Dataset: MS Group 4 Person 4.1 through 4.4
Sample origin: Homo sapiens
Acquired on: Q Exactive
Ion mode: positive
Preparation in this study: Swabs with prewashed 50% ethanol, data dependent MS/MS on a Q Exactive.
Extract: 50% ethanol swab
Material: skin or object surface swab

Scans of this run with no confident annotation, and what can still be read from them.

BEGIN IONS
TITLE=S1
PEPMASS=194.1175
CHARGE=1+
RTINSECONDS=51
89.0602 49
107.0495 4 C7H7O+ (loss of C4H9NO)
107.0717 3
109.9589 6
113.9638 11
119.9523 2
121.0300 4
125.9657 2
131.9744 7
133.0860 15
135.0441 44 C8H7O2+ (loss of C3H9N)
136.0474 4
138.0676 2
141.9722 5
142.9803 3
149.0618 2
149.9615 5
151.0971 2
153.0555 2
154.9338 2
170.9159 1
170.9755 9
172.9448 8
172.9568 3
172.9770 4
188.9246 6
190.9562 11
194.1175 100 C11H16NO2+ precursor
END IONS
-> Tentative composition C11H16NO2+. This scan alone may not settle the call.

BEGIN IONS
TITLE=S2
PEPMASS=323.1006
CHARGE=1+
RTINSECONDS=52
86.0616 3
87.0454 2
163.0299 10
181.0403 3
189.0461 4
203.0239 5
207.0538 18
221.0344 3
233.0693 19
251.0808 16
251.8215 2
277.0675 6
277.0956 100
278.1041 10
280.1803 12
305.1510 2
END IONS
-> Likely metal adduct ion.

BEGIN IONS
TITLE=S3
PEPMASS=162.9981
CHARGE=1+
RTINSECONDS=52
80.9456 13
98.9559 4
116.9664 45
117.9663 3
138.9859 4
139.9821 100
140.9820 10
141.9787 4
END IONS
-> Likely inorganic or metal-containing ion.

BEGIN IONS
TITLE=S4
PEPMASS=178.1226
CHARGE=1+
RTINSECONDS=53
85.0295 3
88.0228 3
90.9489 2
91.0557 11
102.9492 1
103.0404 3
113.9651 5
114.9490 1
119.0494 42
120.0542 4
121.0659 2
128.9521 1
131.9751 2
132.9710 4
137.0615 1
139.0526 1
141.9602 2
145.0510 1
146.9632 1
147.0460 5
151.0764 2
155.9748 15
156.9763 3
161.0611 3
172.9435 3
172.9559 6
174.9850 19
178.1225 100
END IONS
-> Tentative composition C11H16NO+.

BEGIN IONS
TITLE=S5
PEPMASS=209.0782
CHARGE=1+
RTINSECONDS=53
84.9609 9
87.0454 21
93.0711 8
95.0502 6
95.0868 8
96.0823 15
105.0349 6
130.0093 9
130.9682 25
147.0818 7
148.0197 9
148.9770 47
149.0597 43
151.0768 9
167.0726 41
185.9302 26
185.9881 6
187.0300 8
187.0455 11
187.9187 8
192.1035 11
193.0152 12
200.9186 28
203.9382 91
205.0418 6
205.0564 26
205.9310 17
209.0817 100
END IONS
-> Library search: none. No confident formula. Low-mass fragments fit 95.0502 C6H7O+.

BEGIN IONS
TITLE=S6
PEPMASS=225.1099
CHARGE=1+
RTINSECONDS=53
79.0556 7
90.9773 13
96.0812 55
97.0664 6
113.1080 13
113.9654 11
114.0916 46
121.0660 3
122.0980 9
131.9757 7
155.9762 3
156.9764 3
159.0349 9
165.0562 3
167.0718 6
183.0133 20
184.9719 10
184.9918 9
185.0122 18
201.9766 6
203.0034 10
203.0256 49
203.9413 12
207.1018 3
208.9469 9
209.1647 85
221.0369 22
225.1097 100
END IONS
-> Tentative composition C10H18NaO4+. This scan alone may not settle the call. Much of the strong signal is not assigned to this ion.

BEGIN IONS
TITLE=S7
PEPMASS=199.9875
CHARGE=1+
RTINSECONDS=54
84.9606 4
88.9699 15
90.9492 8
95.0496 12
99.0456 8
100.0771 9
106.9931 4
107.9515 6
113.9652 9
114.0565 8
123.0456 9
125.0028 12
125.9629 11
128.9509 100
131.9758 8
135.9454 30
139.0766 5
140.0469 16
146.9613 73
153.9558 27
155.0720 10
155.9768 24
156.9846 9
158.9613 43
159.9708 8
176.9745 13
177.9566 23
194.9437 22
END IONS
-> Likely inorganic or metal-containing ion.

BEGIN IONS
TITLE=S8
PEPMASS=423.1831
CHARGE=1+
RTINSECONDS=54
140.0700 11
261.1308 84 C10H22NaO6+ (loss of C6H10O5)
262.1389 14
276.3033 3
423.1833 100 C16H32NaO11+ precursor
END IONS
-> Ion C16H32NaO11+, likely [M+Na]+ of C16H32O11; structure open.
Possible structures for C16H32O11 [M+Na]+ (probability): OCCOCCOCCOCCOCCOC1OC(CO)C(O)C(O)C1O (in silico): 0.10 | not listed: 0.90

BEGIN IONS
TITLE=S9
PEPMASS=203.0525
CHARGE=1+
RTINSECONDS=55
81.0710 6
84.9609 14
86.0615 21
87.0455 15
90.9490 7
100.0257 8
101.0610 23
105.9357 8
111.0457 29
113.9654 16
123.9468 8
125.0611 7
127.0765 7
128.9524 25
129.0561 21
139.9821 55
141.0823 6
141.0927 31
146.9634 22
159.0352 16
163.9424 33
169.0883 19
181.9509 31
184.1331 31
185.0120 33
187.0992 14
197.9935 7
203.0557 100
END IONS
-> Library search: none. No confident formula.

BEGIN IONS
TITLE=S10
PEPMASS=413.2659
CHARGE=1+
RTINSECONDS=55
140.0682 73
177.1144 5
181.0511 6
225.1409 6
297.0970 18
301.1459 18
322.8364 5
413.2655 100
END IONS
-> Tentative composition C24H38NaO4+. This scan alone may not settle the call.

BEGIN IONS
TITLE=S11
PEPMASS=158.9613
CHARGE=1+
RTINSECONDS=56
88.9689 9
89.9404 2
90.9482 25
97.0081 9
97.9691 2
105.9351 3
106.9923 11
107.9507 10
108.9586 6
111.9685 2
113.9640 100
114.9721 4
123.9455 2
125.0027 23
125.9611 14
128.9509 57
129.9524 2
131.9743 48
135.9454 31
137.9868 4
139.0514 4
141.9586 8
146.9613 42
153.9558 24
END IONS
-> Likely inorganic or metal-containing ion.

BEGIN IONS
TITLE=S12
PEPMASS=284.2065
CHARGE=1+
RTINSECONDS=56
89.0602 53 C4H9O2+ (loss of C8H21NO4)
90.0634 3
133.0860 48
134.0894 3
151.0964 5 C6H15O4+ (loss of C6H15NO2)
177.1121 8
195.1227 4
239.1487 100 C10H23O6+ (loss of C2H7N)
240.1521 15
284.2068 3 C12H30NO6+ precursor
END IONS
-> [M+NH4]+ of C12H26O6; best candidate, uncertain: 3,6,9,12,15-Pentaoxaheptadecan-1-ol, CCOCCOCCOCCOCCOCCO. Likely class: Organooxygen compounds.
Possible structures for C12H26O6 [M+NH4]+ (probability): 3,6,9,12,15-Pentaoxaheptadecan-1-ol, CCOCCOCCOCCOCCOCCO: 0.55 | not listed: 0.45

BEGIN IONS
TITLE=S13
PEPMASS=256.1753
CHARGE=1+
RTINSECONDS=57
89.0602 100 C4H9O2+ (loss of C6H17NO4)
90.0635 5
107.0707 3
133.0860 68
134.0892 6
140.0682 33
151.0965 6 C6H15O4+ (loss of C4H11NO2)
177.1120 11 C8H17O4+ (loss of C2H9NO2)
195.1226 5 C8H19O5+ (loss of C2H7NO)
239.1488 81 C10H23O6+ (loss of NH3)
240.1521 13
END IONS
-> Likely pentaethylene glycol, OCCOCCOCCOCCOCCO (C10H22O6, [M+NH4]+). Likely class: Organooxygen compounds.
Possible structures for C10H22O6 [M+NH4]+ (probability): pentaethylene glycol, OCCOCCOCCOCCOCCO: 0.90 | not listed: 0.10

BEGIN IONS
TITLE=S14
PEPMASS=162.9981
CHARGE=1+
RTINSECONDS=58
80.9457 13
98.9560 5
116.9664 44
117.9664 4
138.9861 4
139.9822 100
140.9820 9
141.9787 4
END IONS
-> Likely inorganic or metal-containing ion.

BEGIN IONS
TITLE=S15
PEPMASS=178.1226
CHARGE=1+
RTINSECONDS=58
88.0227 1
89.0612 1
90.9491 3
91.0547 11 C7H7+ (loss of C4H9NO)
113.9652 4
118.0480 1
119.0494 43 C8H7O+ (loss of C3H9N)
120.0529 5
121.0660 2
127.0410 1
128.9524 1
131.9758 4
132.9606 2
132.9705 1
133.1026 1
141.9602 1
146.9627 1
147.0464 5
150.9816 3
151.0767 1
152.0721 1
155.9771 8
156.9766 1
161.0612 3
171.0879 3
172.9548 3
174.9849 16
178.1226 100 C11H16NO+ precursor
END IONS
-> Tentative composition C11H16NO+.

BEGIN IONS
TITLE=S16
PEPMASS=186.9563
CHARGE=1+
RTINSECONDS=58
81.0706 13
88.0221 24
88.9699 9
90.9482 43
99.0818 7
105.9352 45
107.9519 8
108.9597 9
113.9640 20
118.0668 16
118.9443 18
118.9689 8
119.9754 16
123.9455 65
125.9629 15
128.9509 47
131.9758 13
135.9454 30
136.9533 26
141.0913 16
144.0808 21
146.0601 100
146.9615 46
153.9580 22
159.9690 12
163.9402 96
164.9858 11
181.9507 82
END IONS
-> Likely inorganic or metal-containing ion.

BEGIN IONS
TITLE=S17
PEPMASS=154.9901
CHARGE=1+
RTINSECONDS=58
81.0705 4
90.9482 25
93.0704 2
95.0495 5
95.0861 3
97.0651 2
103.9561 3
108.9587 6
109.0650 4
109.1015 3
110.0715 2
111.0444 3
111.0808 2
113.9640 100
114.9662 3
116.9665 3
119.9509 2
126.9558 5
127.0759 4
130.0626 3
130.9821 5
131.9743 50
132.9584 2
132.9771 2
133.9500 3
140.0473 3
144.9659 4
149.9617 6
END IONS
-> Likely inorganic or metal-containing ion.

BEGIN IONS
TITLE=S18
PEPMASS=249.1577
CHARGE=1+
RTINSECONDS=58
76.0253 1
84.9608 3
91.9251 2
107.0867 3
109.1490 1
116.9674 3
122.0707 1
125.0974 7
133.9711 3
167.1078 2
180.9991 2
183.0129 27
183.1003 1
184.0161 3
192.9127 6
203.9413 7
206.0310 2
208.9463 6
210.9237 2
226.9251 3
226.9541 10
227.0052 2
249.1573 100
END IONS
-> Tentative composition C12H22N2NaO2+. This scan alone may not settle the call.

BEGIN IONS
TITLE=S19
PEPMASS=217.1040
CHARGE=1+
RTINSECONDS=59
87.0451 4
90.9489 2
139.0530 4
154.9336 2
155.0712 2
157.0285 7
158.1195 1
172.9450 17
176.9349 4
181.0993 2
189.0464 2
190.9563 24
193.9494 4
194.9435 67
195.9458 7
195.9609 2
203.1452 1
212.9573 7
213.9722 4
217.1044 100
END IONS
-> Likely inorganic or metal-containing ion. This scan alone may not settle the call.
